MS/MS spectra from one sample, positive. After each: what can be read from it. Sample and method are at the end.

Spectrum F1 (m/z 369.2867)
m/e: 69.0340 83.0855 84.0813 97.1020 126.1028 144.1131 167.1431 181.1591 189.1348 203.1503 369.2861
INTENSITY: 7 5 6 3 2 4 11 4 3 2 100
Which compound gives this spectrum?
Tentative formulas, best first: C19H37N4O3+, score 0.72. The first would be C19H36N4O3 as [M+H]+. If C19H37N4O3+: fragment formulas: 203.1503 C8H19N4O2+, 189.1348 C7H17N4O2+, 181.1591 C12H21O+, 167.1431 C11H19O+, 144.1131 C6H14N3O+, 126.1028 C6H12N3+, 97.1020 C7H13+, 84.0813 C5H10N+, 83.0855 C6H11+, 69.0340 C4H5O+. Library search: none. Eluted at 7.5 min.

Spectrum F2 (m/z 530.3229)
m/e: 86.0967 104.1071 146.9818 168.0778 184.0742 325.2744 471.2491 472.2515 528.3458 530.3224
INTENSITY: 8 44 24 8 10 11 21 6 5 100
ann: [C5H12N+] [C5H14NO+] [C2H5NaO4P+] - - [C20H37O3+] [C22H41NaO7P+] - - [precursor]
What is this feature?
A weak lead: LPC 17:1, C25H50NO7P, [M+Na]+. Confidence 0.65. Eluted at 9.3 min.

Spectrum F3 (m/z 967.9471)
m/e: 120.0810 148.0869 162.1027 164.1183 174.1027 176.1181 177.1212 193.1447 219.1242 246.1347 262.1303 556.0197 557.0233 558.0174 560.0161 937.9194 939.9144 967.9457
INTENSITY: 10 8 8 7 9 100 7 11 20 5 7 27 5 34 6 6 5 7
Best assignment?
By mass alone: 174.1027 C10H12N3+, 164.1183 C9H14N3+, 162.1027 C9H12N3+, 148.0869 C8H10N3+, 120.0810 C8H10N+. Formula: undetermined. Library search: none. Eluted at 7.6 min.

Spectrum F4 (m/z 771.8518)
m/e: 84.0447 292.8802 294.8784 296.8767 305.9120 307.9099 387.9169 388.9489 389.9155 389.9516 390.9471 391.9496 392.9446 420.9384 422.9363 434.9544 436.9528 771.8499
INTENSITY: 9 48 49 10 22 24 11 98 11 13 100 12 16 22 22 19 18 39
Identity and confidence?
By mass alone: 84.0447 C4H6NO+. Formula: undetermined. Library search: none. Eluted at 7.8 min.

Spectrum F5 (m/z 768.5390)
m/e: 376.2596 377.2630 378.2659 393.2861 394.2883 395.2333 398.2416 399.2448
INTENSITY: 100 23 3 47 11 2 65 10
ann: [C21H34N3O3+] - - [C21H37N4O3+] - - [C18H32N5O5+] -
Annotation?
[2M+NH4]+ of C21H33N3O3; best candidate, uncertain: CC(C)(C)C(=O)Nc1cc(NC(=O)C(C)(C)C)cc(NC(=O)C(C)(C)C)c1. Likely class: Benzene and substituted derivatives. Another ion of the same compound would help confirm this. Confidence 0.63. Eluted at 8.3 min.

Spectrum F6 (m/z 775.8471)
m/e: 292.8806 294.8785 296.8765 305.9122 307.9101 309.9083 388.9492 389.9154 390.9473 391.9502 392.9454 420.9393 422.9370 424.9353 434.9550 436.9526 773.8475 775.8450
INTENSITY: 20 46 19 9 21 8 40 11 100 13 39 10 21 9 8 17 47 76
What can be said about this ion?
Formula: undetermined. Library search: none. Eluted at 7.8 min.

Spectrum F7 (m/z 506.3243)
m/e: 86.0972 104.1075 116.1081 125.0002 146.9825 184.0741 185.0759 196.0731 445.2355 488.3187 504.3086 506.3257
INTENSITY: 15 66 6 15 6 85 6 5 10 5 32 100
ann: [C5H12N+] [C5H14NO+] [C6H14NO+] [C2H6O4P+] - [C5H15NO4P+] - [C6H15NO4P+] - - - [precursor]
Best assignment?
Ion C25H49NO7P+, likely [M+H]+ of C25H48NO7P; structure open. Likely class: Glycerophospholipids. Confidence 0.96. Eluted at 8.9 min.

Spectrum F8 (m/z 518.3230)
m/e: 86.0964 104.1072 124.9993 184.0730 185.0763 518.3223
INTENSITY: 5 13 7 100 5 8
ann: [C5H12N+] [C5H14NO+] - - - [precursor]
Annotation?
Ion formula C24H50NNaO7P+; adduct and structure open. Another ion of the same compound would help confirm this. Confidence 0.97. Eluted at 9.9 min.

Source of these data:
Source: Aplysina (sponge)
Extract: dichloromethane-methanol (1:1)
Method: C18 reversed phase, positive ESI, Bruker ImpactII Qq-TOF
Material: frozen sponge tissue
Study: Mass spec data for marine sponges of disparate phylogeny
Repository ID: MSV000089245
